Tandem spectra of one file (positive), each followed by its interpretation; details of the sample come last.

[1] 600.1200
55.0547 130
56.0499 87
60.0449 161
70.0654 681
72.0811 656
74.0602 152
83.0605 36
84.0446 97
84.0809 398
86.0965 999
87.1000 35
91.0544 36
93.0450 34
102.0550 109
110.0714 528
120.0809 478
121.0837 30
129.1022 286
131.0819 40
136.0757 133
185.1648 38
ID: Low-mass fragments fit 136.0757 C8H10NO+, 129.1022 C6H13N2O+, 120.0809 C8H10N+, 110.0714 C5H8N3+, 102.0550 C4H8NO2+, 86.0965 C5H12N+, 84.0809 C5H10N+, 84.0446 C4H6NO+, 74.0602 C3H8NO+, 72.0811 C4H10N+, 70.0654 C4H8N+, 60.0449 C2H6NO+, 56.0499 C3H6N+, 55.0547 C4H7+. Commonly read as 120.0809 (phenylalanine immonium), 110.0714 (histidine immonium), 86.0965 (leucine or isoleucine immonium), though other structures fit. Elutes at 4.7 min.

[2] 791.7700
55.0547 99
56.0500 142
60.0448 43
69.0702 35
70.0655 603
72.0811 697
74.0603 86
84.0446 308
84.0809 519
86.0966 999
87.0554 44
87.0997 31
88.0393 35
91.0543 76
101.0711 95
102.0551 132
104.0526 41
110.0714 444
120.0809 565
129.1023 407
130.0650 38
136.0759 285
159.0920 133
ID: Low-mass fragments fit 159.0920 C10H11N2+, 136.0759 C8H10NO+, 129.1023 C6H13N2O+, 120.0809 C8H10N+, 110.0714 C5H8N3+, 102.0551 C4H8NO2+, 101.0711 C4H9N2O+, 91.0543 C7H7+, 86.0966 C5H12N+, 84.0809 C5H10N+, 84.0446 C4H6NO+, 74.0603 C3H8NO+, 72.0811 C4H10N+, 70.0655 C4H8N+, 56.0500 C3H6N+, 55.0547 C4H7+. Commonly read as 136.0759 (tyrosine immonium), 120.0809 (phenylalanine immonium), 110.0714 (histidine immonium), though other structures fit. Elutes at 4.9 min.

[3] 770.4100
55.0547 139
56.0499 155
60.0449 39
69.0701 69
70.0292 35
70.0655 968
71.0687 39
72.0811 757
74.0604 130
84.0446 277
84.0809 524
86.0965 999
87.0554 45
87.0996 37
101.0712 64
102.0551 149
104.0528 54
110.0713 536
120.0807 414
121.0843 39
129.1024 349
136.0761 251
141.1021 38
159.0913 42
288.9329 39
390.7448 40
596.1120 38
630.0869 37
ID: Low-mass fragments fit 136.0761 C8H10NO+, 129.1024 C6H13N2O+, 120.0807 C8H10N+, 110.0713 C5H8N3+, 102.0551 C4H8NO2+, 101.0712 C4H9N2O+, 86.0965 C5H12N+, 84.0809 C5H10N+, 84.0446 C4H6NO+, 74.0604 C3H8NO+, 72.0811 C4H10N+, 70.0655 C4H8N+, 69.0701 C5H9+, 56.0499 C3H6N+, 55.0547 C4H7+. Commonly read as 136.0761 (tyrosine immonium), 120.0807 (phenylalanine immonium), 110.0713 (histidine immonium), though other structures fit. Elutes at 5.1 min.

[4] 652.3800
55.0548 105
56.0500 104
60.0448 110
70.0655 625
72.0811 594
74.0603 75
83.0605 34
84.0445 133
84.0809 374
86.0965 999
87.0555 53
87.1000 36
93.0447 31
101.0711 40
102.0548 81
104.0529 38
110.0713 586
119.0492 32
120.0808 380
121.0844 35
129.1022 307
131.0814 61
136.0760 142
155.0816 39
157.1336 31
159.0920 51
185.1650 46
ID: Candidate ion formulas, none certain: C33H54N3O10+ 0.36. Low-mass fragments fit 159.0920 C10H11N2+, 136.0760 C8H10NO+, 131.0814 C5H11N2O2+, 129.1022 C6H13N2O+, 120.0808 C8H10N+, 110.0713 C5H8N3+, 102.0548 C4H8NO2+, 87.0555 C3H7N2O+, 86.0965 C5H12N+, 84.0809 C5H10N+, 84.0445 C4H6NO+, 74.0603 C3H8NO+, 72.0811 C4H10N+, 70.0655 C4H8N+, 60.0448 C2H6NO+, 56.0500 C3H6N+, 55.0548 C4H7+. Commonly read as 120.0808 (phenylalanine immonium), 110.0713 (histidine immonium), 86.0965 (leucine or isoleucine immonium), though other structures fit. Elutes at 4.8 min.

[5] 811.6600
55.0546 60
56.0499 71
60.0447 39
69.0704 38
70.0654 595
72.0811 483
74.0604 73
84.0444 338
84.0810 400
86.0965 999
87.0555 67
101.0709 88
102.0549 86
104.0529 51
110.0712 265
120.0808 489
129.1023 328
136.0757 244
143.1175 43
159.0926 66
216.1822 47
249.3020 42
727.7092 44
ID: Low-mass fragments fit 136.0757 C8H10NO+, 129.1023 C6H13N2O+, 120.0808 C8H10N+, 110.0712 C5H8N3+, 102.0549 C4H8NO2+, 101.0709 C4H9N2O+, 87.0555 C3H7N2O+, 86.0965 C5H12N+, 84.0810 C5H10N+, 84.0444 C4H6NO+, 74.0604 C3H8NO+, 72.0811 C4H10N+, 70.0654 C4H8N+, 56.0499 C3H6N+, 55.0546 C4H7+. Commonly read as 136.0757 (tyrosine immonium), 120.0808 (phenylalanine immonium), 110.0712 (histidine immonium), though other structures fit. Elutes at 5.2 min.

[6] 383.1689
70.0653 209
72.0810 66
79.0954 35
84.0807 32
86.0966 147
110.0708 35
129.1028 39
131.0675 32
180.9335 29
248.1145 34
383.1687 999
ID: Low-mass fragments fit 129.1028 C6H13N2O+, 110.0708 C5H8N3+, 86.0966 C5H12N+, 84.0807 C5H10N+, 72.0810 C4H10N+, 70.0653 C4H8N+. Commonly read as 110.0708 (histidine immonium), 86.0966 (leucine or isoleucine immonium), 84.0807 (lysine or pipecolate immonium), though other structures fit. Elutes at 2.9 min.

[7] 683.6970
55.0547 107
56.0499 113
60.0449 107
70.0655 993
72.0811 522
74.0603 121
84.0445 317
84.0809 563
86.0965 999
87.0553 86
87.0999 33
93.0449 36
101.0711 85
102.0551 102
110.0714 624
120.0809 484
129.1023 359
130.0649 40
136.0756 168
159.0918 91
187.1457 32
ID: Low-mass fragments fit 159.0918 C10H11N2+, 136.0756 C8H10NO+, 129.1023 C6H13N2O+, 120.0809 C8H10N+, 110.0714 C5H8N3+, 102.0551 C4H8NO2+, 101.0711 C4H9N2O+, 87.0553 C3H7N2O+, 86.0965 C5H12N+, 84.0809 C5H10N+, 84.0445 C4H6NO+, 74.0603 C3H8NO+, 72.0811 C4H10N+, 70.0655 C4H8N+, 60.0449 C2H6NO+, 56.0499 C3H6N+, 55.0547 C4H7+. Commonly read as 136.0756 (tyrosine immonium), 120.0809 (phenylalanine immonium), 110.0714 (histidine immonium), though other structures fit. Elutes at 4.6 min.

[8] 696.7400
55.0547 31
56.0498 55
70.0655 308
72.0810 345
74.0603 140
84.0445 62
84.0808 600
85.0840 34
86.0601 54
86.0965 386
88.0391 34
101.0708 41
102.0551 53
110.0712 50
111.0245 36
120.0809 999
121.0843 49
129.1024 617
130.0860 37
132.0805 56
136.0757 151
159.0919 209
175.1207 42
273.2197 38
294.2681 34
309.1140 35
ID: Low-mass fragments fit 159.0919 C10H11N2+, 136.0757 C8H10NO+, 132.0805 C9H10N+, 129.1024 C6H13N2O+, 120.0809 C8H10N+, 102.0551 C4H8NO2+, 86.0965 C5H12N+, 86.0601 C4H8NO+, 84.0808 C5H10N+, 84.0445 C4H6NO+, 74.0603 C3H8NO+, 72.0810 C4H10N+, 70.0655 C4H8N+, 56.0498 C3H6N+. Commonly read as 159.0919 (tryptophan immonium), 136.0757 (tyrosine immonium), 120.0809 (phenylalanine immonium), though other structures fit. Elutes at 4.0 min.

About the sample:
Organism: Mus musculus
MS platform: Q Exactive
Material: ileum
Extract: methanol-water (1:1)
Method: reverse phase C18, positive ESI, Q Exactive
Study: ABX 3D Mouse Plates 1-16
MassIVE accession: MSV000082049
